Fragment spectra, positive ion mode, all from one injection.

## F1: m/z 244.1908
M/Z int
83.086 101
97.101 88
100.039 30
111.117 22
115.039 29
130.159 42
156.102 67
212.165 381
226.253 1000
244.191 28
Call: Composition C13H26NO3+; not identified further. This scan alone may not settle the call. Much of the strong signal is not assigned to this ion. Retention time: 552 s.

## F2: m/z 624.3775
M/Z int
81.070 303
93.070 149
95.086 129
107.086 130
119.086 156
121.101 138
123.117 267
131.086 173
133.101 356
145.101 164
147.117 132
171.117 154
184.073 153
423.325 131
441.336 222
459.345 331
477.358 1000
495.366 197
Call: Fragments with one fitting formula: 171.117 C13H15+, 147.117 C11H15+, 145.101 C11H13+, 133.101 C10H13+, 123.117 C9H15+, 121.101 C9H13+, 119.086 C9H11+, 107.086 C8H11+, 95.086 C7H11+, 93.070 C7H9+, 81.070 C6H9+. Retention time: 552 s.

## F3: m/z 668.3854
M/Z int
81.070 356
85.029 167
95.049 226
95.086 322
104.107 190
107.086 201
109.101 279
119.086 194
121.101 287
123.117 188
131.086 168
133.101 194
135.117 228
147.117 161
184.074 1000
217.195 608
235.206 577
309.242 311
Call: Fragments with one fitting formula: 147.117 C11H15+, 135.117 C10H15+, 133.101 C10H13+, 131.086 C10H11+, 123.117 C9H15+, 121.101 C9H13+, 119.086 C9H11+, 109.101 C8H13+, 107.086 C8H11+, 104.107 C5H14NO+, 95.086 C7H11+, 95.049 C6H7O+, 85.029 C4H5O2+, 81.070 C6H9+. Often a marker: 104.107 (choline); isomers are possible. Retention time: 557 s.

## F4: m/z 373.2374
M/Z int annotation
105.070 329 C8H9+
107.086 231 C8H11+
123.081 241 C8H11O+
133.065 299 C9H9O+
133.101 244 C10H13+
137.096 386 C9H13O+
147.080 221 C10H11O+
151.076 477 C9H11O2+
161.096 261 C11H13O+
165.091 689 C10H13O2+
207.138 393 C13H19O2+
209.154 242 C13H21O2+
268.264 286
269.267 502
270.270 1000
341.212 286 C22H29O3+
355.190 224
373.239 396 C23H33O4+ (precursor)
Call: Tentative composition C23H33O4+. (p = 0.52). Retention time: 561 s.

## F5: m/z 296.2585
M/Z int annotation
81.070 442 C6H9+
93.070 272 C7H9+
95.086 438 C7H11+
107.085 358 C8H11+
109.101 372 C8H13+
119.086 227 C9H11+
121.101 333 C9H13+
135.117 304 C10H15+
149.024 365
153.127 241 C10H17O+
201.127 319
219.139 225
221.118 1000
236.173 438
247.133 348
278.183 407
279.159 245
279.232 638 C18H31O2+
Call: Tentative composition C18H34NO2+. (p = 0.85). Retention time: 563 s.

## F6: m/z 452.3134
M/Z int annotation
81.070 130 C6H9+
93.070 150 C7H9+
95.049 128 C6H7O+
95.086 159 C7H11+
104.107 1000 C5H14NO+
107.086 162 C8H11+
109.065 131 C7H9O+
119.086 134 C9H11+
121.101 152 C9H13+
135.080 130 C9H11O+
149.096 116 C10H13O+
184.073 141 C5H15NO4P+
297.243 266 C18H33O3+
357.206 131
385.201 155
403.217 207
417.229 161
435.244 118
Call: Tentative composition C22H47NO6P+. This spectrum alone may not be enough to confirm it. (p = 0.57). Retention time: 564 s.

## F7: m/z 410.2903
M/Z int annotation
81.070 658 C6H9+
91.054 716 C7H7+
107.086 735 C8H11+
117.070 655 C9H9+
119.086 860 C9H11+
131.086 842 C10H11+
133.101 654 C10H13+
143.086 658 C11H11+
145.101 850 C11H13+
149.096 618 C10H13O+
157.101 691 C12H13+
169.101 632 C13H13+
171.117 714 C13H15+
182.058 905 C9H10O4+•
195.121 671
283.169 654
361.164 1000
375.219 761
Call: Ion C23H40NO5+, likely [M+NH4]+ of C23H36O5; structure open. (p = 0.84). Retention time: 567 s.

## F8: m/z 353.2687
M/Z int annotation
81.070 430 C6H9+
85.101 1000 C6H13+
93.070 381 C7H9+
95.086 576 C7H11+
105.070 373 C8H9+
107.086 447 C8H11+
109.101 381 C8H13+
119.086 438 C9H11+
121.101 406 C9H13+
123.081 377 C8H11O+
133.101 339 C10H13+
145.101 398 C11H13+
147.117 345 C11H15+
159.117 433 C12H15+
161.133 326 C12H17+
173.132 401 C13H17+
317.211 415
317.248 333 C21H33O2+
Call: Ion C21H37O4+, likely [M+H]+ of C21H36O4; structure open. (p = 0.87). Retention time: 580 s.

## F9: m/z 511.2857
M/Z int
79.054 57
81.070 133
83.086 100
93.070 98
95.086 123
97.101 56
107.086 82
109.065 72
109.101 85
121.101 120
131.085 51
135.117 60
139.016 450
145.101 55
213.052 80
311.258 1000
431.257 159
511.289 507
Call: Fragments with one fitting formula: 145.101 C11H13+, 135.117 C10H15+, 131.085 C10H11+, 121.101 C9H13+, 109.101 C8H13+, 109.065 C7H9O+, 107.086 C8H11+, 97.101 C7H13+, 95.086 C7H11+, 93.070 C7H9+, 83.086 C6H11+, 81.070 C6H9+, 79.054 C6H7+. Retention time: 581 s.

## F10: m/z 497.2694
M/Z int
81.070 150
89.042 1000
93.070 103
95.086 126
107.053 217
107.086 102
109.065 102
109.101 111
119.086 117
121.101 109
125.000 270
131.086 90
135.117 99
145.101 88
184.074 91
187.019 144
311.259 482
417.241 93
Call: Fragments with one fitting formula: 145.101 C11H13+, 135.117 C10H15+, 131.086 C10H11+, 121.101 C9H13+, 119.086 C9H11+, 109.101 C8H13+, 109.065 C7H9O+, 107.086 C8H11+, 95.086 C7H11+, 93.070 C7H9+, 81.070 C6H9+. Retention time: 582 s.

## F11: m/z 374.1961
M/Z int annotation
82.065 785 C5H8N+
91.054 587 C7H7+
93.070 318 C7H9+
105.070 477 C8H9+
107.086 430 C8H11+
119.086 327 C9H11+
123.081 279 C8H11O+
137.096 341 C9H13O+
145.101 1000 C11H13+
151.076 504 C9H11O2+
163.112 381 C11H15O+
165.091 529 C10H13O2+
166.095 398
182.082 275 C9H12NO3+
208.141 319
212.092 419 C10H14NO4+
282.279 338
374.198 604 C21H28NO5+ (precursor)
Call: Tentative composition C21H28NO5+. (p = 0.72). Retention time: 583 s.

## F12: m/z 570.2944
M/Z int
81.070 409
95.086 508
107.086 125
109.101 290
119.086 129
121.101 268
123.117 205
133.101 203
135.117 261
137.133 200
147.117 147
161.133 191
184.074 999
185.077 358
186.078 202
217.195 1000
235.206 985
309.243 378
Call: Tentative formulas, best first: C28H45ClN3O7+ 0.12. Fragments with one fitting formula: 161.133 C12H17+, 147.117 C11H15+, 137.133 C10H17+, 135.117 C10H15+, 133.101 C10H13+, 123.117 C9H15+, 121.101 C9H13+, 119.086 C9H11+, 109.101 C8H13+, 107.086 C8H11+, 95.086 C7H11+, 81.070 C6H9+. Retention time: 587 s.

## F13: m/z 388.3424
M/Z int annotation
81.070 32
88.076 81 C4H10NO+
91.054 30
93.070 22
95.086 55 C7H11+
107.085 26
109.101 24
114.091 123 C6H12NO+
115.076 25
123.081 26
131.086 23
132.102 1000 C6H14NO2+
145.101 24
150.112 36
155.107 22
283.263 794 C18H35O2+
307.189 59
388.343 751 C22H46NO4+ (precursor)
Call: [M+H]+ of C22H45NO4; a weak lead is 2-[bis(2-hydroxyethyl)amino]ethyl hexadecanoate, CCCCCCCCCCCCCCCC(=O)OCCN(CCO)CCO or something close to it. Class: Fatty Acyls. (p = 0.50). Retention time: 596 s.
Possible structures for C22H45NO4 [M+H]+ (probability): 43% 2-[bis(2-hydroxyethyl)amino]ethyl hexadecanoate, CCCCCCCCCCCCCCCC(=O)OCCN(CCO)CCO; 57% other

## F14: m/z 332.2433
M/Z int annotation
91.054 86 C7H7+
117.070 38
119.086 1000 C9H11+
136.112 28
205.159 20
212.237 219 C14H30N+
Call: Composition C17H34NO5+; not identified further. This scan alone may not settle the call. (p = 0.95). Retention time: 597 s.

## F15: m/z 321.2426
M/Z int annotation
81.070 152 C6H9+
93.070 152 C7H9+
95.086 197 C7H11+
97.029 183 C5H5O2+
99.044 219 C5H7O2+
107.086 195 C8H11+
109.065 165 C7H9O+
119.086 193 C9H11+
121.101 202 C9H13+
133.101 138 C10H13+
135.081 173 C9H11O+
149.096 157 C10H13O+
191.143 361 C13H19O+
218.147 139
219.138 1000 C14H19O2+
240.168 367
272.194 237
289.180 312
Call: Composition C20H33O3+; not identified further. This scan alone may not settle the call. (p = 0.97). Retention time: 598 s.

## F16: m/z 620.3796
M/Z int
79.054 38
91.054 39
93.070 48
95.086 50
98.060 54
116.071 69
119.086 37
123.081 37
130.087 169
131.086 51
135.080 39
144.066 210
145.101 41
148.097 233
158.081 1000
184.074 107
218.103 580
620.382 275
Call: Tentative formulas, best first: C34H54NO9+ 0.81. If C34H54NO9+: assigned ions: 218.103 C9H16NO5+, 158.081 C7H12NO3+, 145.101 C11H13+, 131.086 C10H11+, 95.086 C7H11+, 93.070 C7H9+. Retention time: 598 s.

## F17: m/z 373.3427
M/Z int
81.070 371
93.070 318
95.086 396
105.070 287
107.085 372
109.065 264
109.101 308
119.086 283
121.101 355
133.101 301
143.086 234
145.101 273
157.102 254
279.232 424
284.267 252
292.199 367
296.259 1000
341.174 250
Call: Tentative formulas, best first: C21H45N2O3+ 0.39. Fragments with one fitting formula: 157.102 C12H13+, 145.101 C11H13+, 143.086 C11H11+, 133.101 C10H13+, 121.101 C9H13+, 119.086 C9H11+, 109.101 C8H13+, 109.065 C7H9O+, 107.085 C8H11+, 105.070 C8H9+, 95.086 C7H11+, 93.070 C7H9+, 81.070 C6H9+. Retention time: 604 s.

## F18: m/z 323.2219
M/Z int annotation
81.070 150 C6H9+
93.070 121 C7H9+
95.086 142 C7H11+
107.086 130 C8H11+
109.101 163 C8H13+
121.101 189 C9H13+
137.096 120 C9H13O+
149.096 255 C10H13O+
151.075 172 C9H11O2+
152.082 180
153.087 137
163.112 114 C11H15O+
207.101 113 C12H15O3+
263.164 789 C16H23O3+
291.159 1000
291.196 852 C18H27O3+
305.211 151 C19H29O3+
323.222 109 C19H31O4+ (precursor)
Call: Tentative composition C19H31O4+. (p = 0.84). Retention time: 606 s.

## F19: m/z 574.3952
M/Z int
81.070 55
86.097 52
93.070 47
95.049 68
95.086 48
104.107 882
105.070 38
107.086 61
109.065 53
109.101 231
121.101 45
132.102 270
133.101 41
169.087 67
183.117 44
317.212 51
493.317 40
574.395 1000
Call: Fragments with one fitting formula: 132.102 C6H14NO2+, 121.101 C9H13+, 109.101 C8H13+, 109.065 C7H9O+, 107.086 C8H11+, 104.107 C5H14NO+, 95.086 C7H11+, 95.049 C6H7O+, 93.070 C7H9+, 86.097 C5H12N+, 81.070 C6H9+. Often a marker: 104.107 (choline); isomers are possible. Retention time: 606 s.

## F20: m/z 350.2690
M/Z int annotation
81.070 311 C6H9+
107.086 362 C8H11+
109.101 1000 C8H13+
110.105 467
119.086 343 C9H11+
123.117 308 C9H15+
133.101 607 C10H13+
134.105 416
135.117 305 C10H15+
161.096 642 C11H13O+
162.100 440
189.091 358 C12H13O2+
190.094 387
207.102 285 C12H15O3+
208.105 349
225.112 250
226.115 294
350.274 285
Call: Ion C21H36NO3+, likely [M+NH4]+ of C21H32O3; structure open. (p = 0.87). Retention time: 618 s.

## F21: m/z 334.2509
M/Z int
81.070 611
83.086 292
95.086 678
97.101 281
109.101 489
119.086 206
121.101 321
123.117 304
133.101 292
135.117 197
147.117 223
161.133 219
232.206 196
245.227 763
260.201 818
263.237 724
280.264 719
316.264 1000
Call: Fragments with one fitting formula: 161.133 C12H17+, 147.117 C11H15+, 135.117 C10H15+, 133.101 C10H13+, 123.117 C9H15+, 121.101 C9H13+, 119.086 C9H11+, 109.101 C8H13+, 97.101 C7H13+, 95.086 C7H11+, 83.086 C6H11+, 81.070 C6H9+. Retention time: 620 s.

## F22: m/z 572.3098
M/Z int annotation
81.070 297 C6H9+
83.086 183 C6H11+
93.070 96 C7H9+
95.086 234 C7H11+
97.101 172 C7H13+
107.086 141 C8H11+
109.101 155 C8H13+
121.101 396 C9H13+
123.117 177 C9H15+
135.117 397 C10H15+
137.133 141 C10H17+
149.133 198 C11H17+
163.148 90 C12H19+
219.211 616 C16H27+
237.222 1000 C16H29O+
255.232 195 C16H31O2+
311.258 910 C19H35O3+
329.269 359 C19H37O4+
Call: Probably SQMG 16:1, C25H46O11S, as [M+NH4]+. (p = 0.79). Retention time: 621 s.

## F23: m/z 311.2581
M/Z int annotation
81.070 490 C6H9+
83.086 298 C6H11+
93.070 370 C7H9+
95.086 470 C7H11+
97.101 228 C7H13+
107.086 275 C8H11+
109.101 360 C8H13+
121.101 410 C9H13+
123.117 224 C9H15+
125.060 242 C7H9O2+
131.086 213 C10H11+
135.117 264 C10H15+
153.091 381 C9H13O2+
233.190 441 C16H25O+
251.201 806 C16H27O2+
279.196 1000
297.206 859
311.258 895 C19H35O3+ (precursor)
Call: Composition C19H35O3+; not identified further. Possibly formed in the source. (p = 0.97). Retention time: 622 s.

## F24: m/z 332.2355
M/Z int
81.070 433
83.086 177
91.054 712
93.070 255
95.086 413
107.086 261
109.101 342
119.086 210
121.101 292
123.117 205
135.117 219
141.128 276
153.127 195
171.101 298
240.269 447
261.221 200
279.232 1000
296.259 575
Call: Precursor loses HCl to 296.259. Fragments with one fitting formula: 153.127 C10H17O+, 141.128 C9H17O+, 135.117 C10H15+, 123.117 C9H15+, 121.101 C9H13+, 119.086 C9H11+, 109.101 C8H13+, 107.086 C8H11+, 95.086 C7H11+, 93.070 C7H9+, 91.054 C7H7+, 83.086 C6H11+, 81.070 C6H9+. Often a marker: 91.054 (benzyl or tropylium); isomers are possible. Retention time: 623 s.

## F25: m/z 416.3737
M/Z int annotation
81.070 38
88.076 82 C4H10NO+
93.070 26
95.086 26
105.070 25
107.086 39
109.101 58 C8H13+
114.091 127 C6H12NO+
121.101 21
123.117 33
132.102 1000 C6H14NO2+
133.101 121 C10H13+
150.113 41 C6H16NO3+
151.112 141 C10H15O+
183.138 83 C11H19O2+
283.263 33
311.295 755 C20H39O2+
416.374 721 C24H50NO4+ (precursor)
Call: [M+H]+ of C24H49NO4; a weak lead is CCCCCCCCCCCCCCCCCC(=O)OCCN(CCO)CCO or something close to it. Class: Fatty Acyls. (p = 0.62). Retention time: 623 s.
Possible structures for C24H49NO4 [M+H]+ (probability): 62% CCCCCCCCCCCCCCCCCC(=O)OCCN(CCO)CCO; 38% other

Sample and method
Source given for the study: Ocean Environmental Samples
Mass spectrometer: Q Exactive
Study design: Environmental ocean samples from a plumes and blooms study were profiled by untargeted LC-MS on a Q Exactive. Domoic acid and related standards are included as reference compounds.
Sample metadata: method: Q Exactive LC-MS
Project: 220420 PlumesBlooms EnvMetabOrbi
